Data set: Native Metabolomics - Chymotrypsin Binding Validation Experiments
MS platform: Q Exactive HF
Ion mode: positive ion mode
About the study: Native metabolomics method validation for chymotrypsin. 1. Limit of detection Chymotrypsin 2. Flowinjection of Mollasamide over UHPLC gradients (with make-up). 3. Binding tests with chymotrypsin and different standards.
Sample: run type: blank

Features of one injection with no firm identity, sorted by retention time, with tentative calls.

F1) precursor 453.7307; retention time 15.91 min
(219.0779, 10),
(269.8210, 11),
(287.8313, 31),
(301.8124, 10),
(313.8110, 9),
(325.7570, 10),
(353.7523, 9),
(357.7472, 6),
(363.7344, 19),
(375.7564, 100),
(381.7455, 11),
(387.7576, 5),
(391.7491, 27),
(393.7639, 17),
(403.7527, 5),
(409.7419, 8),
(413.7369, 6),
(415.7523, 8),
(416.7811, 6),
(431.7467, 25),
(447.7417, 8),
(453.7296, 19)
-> Likely inorganic or metal-containing ion.

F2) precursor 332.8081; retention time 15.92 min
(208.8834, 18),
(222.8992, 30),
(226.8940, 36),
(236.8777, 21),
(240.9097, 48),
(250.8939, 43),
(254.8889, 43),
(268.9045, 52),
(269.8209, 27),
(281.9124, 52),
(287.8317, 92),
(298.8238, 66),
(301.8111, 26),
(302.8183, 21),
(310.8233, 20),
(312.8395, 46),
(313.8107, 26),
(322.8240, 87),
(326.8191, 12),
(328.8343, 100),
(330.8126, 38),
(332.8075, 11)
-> Likely inorganic or metal-containing ion.

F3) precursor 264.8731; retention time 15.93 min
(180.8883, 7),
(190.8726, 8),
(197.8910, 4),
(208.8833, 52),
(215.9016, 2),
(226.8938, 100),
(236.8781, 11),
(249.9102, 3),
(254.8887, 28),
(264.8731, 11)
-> Likely inorganic or metal-containing ion.
